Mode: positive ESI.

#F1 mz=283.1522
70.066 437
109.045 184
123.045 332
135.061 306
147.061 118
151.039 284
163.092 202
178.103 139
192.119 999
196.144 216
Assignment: Small ions: 70.066 C4H8N+. Possible markers: 70.066 (proline immonium). Formula: undetermined. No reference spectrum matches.

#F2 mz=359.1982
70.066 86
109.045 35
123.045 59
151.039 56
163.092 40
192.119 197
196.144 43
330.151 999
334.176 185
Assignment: Small ions: 123.045 C7H7O2+, 70.066 C4H8N+. Formula: undetermined. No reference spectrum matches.

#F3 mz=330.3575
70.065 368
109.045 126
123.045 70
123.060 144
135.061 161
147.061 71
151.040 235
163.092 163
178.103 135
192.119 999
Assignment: Small ions: 70.065 C4H8N+. Possible markers: 70.065 (proline immonium). Formula: undetermined. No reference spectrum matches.

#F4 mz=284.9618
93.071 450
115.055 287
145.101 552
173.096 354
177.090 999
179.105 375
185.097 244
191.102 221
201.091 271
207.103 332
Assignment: Formula: undetermined. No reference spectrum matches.

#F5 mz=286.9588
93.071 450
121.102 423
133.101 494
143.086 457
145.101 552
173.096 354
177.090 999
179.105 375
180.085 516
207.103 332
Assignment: Formula: undetermined. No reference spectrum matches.

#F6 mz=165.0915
105.070 19 C8H9+ (C2H4O2 lost)
133.065 28 C9H9O+ (CH4O lost)
150.068 149 C9H10O2+•
165.092 999 precursor
Assignment: Ion C10H13O2+, likely [M+H]+ of C10H12O2; structure open.
Chance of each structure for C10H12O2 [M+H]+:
- Cc1c(C)c2c(C)c(C)c1OO2 0.28
- 4,5-di(ethylidene)-3-methoxycyclopent-2-en-1-one, CC=C1C(=O)C=C(OC)C1=CC 0.10
- 3-methoxy-6,7-dihydro-2H-chromene, COC1=CC2=CCCC=C2OC1 0.10
- 2-Allyl-4-methoxyphenol, C=CCc1cc(OC)ccc1O 0.09
- something else 0.43

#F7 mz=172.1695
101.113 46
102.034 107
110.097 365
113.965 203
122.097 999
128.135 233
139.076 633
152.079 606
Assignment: Formula: undetermined. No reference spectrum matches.

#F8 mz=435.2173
135.045 537
147.081 392 C10H11O+
161.096 621 C11H13O+
171.081 362
185.096 533 C13H13O+
253.159 360 C18H21O+
279.174 505 C20H23O+
339.195 363 C22H27O3+ (C2H5FO3 lost)
357.206 999 C22H29O4+ (C2H3FO2 lost)
375.217 655
Assignment: Best ion formula, uncertain: C24H32FO6+.
Chance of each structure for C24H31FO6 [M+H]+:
- Triamcinolone acetonide, CC1(C)OC2CC3C4CCC5=CC(=O)C=CC5(C)C4(F)C(O)CC3(C)C2(C(=O)CO)O1 0.23
- Paramethasone acetate, CC(=O)OCC(=O)C1(O)C(C)CC2C3CC(F)C4=CC(=O)C=CC4(C)C3C(O)CC21C 0.06
- flunisolide, CC1(C)OC2CC3C4CC(F)C5=CC(=O)C=CC5(C)C4C(O)CC3(C)C2(C(=O)CO)O1 0.06
- Dexamethasone acetate, CC(=O)OCC(=O)C1(O)C(C)CC2C3CCC4=CC(=O)C=CC4(C)C3(F)C(O)CC21C 0.05
- something else 0.60

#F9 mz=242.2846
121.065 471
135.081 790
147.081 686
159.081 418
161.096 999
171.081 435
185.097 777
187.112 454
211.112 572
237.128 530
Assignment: Best ion formula, uncertain: C16H36N+. Much of the strong signal is not assigned to this ion.

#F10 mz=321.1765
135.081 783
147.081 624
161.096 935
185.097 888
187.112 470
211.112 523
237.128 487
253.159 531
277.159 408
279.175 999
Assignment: Formula: undetermined. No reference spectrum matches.

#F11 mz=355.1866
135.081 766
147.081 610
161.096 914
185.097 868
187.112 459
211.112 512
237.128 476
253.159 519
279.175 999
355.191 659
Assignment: Ranked ion formulas (unconfirmed): C21H27N2OS+ (83% of fragment height). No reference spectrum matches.

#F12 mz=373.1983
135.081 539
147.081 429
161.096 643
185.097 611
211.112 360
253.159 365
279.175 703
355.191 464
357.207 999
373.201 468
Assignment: Formula: undetermined. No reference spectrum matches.

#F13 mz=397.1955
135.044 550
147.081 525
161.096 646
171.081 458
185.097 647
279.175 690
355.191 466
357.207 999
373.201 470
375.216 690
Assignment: Formula: undetermined. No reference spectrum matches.

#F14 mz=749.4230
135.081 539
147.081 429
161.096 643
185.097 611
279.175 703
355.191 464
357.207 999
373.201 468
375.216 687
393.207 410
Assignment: The ion at 375.216 would be the monomer if this is a proton-bound dimer. Ranked ion formulas (unconfirmed): C44H61O10+ (100% of fragment height). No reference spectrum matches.

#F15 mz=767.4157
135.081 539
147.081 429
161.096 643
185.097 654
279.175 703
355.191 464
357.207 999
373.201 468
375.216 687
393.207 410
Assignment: Formula: undetermined. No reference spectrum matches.

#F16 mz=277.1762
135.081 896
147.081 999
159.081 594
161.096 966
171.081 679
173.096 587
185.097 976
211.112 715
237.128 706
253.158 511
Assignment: Formula: undetermined. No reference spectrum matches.

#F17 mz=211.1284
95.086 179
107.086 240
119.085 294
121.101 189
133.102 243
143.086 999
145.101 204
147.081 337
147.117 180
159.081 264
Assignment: Small ions: 133.102 C10H13+, 121.101 C9H13+, 107.086 C8H11+, 95.086 C7H11+. Formula: undetermined. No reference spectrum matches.

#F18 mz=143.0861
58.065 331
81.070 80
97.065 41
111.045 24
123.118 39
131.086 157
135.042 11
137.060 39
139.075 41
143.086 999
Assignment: Formula: undetermined. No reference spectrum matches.

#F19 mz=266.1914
58.065 219 C3H8N+
81.070 53 C6H9+
143.086 569 C11H11+
171.117 170 C13H15+ (C6H9N lost)
173.132 56 C13H17+ (C6H7N lost)
181.101 80
189.128 43
197.130 36
257.131 53
266.191 999 precursor
Assignment: Best ion formula, uncertain: C19H24N+.

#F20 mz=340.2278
58.065 210 C3H8N+
81.070 54 C6H9+
123.081 63 C8H11O+
131.086 97 C10H11+
143.086 490 C11H11+
145.101 104 C11H13+
159.117 77 C12H15+
171.117 155 C13H15+
266.191 999 C19H24N+ (C3H6O2 lost)
340.226 120 precursor
Assignment: Tentatively Levopropoxyphene, CCC(=O)OC(Cc1ccccc1)(c1ccccc1)C(C)CN(C)C (C22H29NO2, [M+H]+).
Chance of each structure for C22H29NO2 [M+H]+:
- Levopropoxyphene, CCC(=O)OC(Cc1ccccc1)(c1ccccc1)C(C)CN(C)C 0.58
- CC(CN(C)C)C(Cc1ccccc1)(c1ccccc1)C(C)C(=O)O 0.05
- something else 0.37

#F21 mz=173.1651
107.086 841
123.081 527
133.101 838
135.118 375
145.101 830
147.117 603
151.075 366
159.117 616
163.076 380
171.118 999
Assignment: Formula: undetermined. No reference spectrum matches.

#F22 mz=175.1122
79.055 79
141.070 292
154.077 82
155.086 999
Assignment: Ion C12H15O+, likely [M+H]+ of C12H14O; structure open.

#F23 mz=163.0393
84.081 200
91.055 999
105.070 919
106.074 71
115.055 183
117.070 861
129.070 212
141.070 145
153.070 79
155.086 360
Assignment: Small ions: 115.055 C9H7+, 91.055 C7H7+, 84.081 C5H10N+. Possible markers: 91.055 (benzyl or tropylium), 84.081 (lysine or pipecolate immonium). Formula: undetermined. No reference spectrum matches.

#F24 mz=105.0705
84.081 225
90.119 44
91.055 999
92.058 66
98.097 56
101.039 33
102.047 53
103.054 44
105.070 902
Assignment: Small ions: 91.055 C7H7+. Possible markers: 91.055 (benzyl or tropylium). Formula: undetermined. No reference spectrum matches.

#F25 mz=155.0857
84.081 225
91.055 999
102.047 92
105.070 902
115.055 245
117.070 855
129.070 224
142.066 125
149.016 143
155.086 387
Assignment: Small ions: 129.070 C10H9+, 115.055 C9H7+. Formula: undetermined. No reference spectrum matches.

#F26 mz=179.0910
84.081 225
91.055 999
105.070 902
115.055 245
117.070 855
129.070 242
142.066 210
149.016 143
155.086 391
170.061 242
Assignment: Small ions: 117.070 C9H9+, 105.070 C8H9+, 91.055 C7H7+, 84.081 C5H10N+. Possible markers: 91.055 (benzyl or tropylium), 84.081 (lysine or pipecolate immonium). Formula: undetermined. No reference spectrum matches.

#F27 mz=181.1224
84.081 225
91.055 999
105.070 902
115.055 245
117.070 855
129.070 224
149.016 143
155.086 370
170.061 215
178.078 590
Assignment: Small ions: 105.070 C8H9+, 91.055 C7H7+. Possible markers: 91.055 (benzyl or tropylium). Formula: undetermined. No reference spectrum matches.

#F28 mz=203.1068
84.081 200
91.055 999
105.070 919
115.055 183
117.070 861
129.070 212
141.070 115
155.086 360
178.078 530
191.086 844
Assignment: Small ions: 155.086 C12H11+, 141.070 C11H9+, 129.070 C10H9+, 117.070 C9H9+, 115.055 C9H7+, 105.070 C8H9+, 91.055 C7H7+, 84.081 C5H10N+. Possible markers: 91.055 (benzyl or tropylium), 84.081 (lysine or pipecolate immonium). Formula: undetermined. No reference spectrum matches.

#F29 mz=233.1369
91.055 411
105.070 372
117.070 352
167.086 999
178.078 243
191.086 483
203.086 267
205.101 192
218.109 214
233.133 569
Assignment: Small ions: 117.070 C9H9+, 105.070 C8H9+, 91.055 C7H7+. Possible markers: 91.055 (benzyl or tropylium). Formula: undetermined. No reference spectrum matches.

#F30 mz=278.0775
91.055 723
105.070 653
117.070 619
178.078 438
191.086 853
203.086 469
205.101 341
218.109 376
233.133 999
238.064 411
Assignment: Small ions: 117.070 C9H9+, 105.070 C8H9+, 91.055 C7H7+. Possible markers: 91.055 (benzyl or tropylium). Formula: undetermined. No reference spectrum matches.

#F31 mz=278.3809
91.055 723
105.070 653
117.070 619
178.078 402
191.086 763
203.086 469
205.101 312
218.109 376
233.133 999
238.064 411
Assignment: Formula: undetermined. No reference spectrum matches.

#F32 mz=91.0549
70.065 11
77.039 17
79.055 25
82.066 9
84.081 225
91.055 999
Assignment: Small ions: 77.039 C6H5+. Formula: undetermined. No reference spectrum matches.

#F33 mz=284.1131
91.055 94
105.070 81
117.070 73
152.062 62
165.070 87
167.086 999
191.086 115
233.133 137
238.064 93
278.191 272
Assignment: Small ions: 117.070 C9H9+, 105.070 C8H9+, 91.055 C7H7+. Formula: undetermined. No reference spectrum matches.

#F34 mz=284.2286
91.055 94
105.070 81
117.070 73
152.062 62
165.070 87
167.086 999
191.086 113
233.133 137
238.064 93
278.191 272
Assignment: Formula: undetermined. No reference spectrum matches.
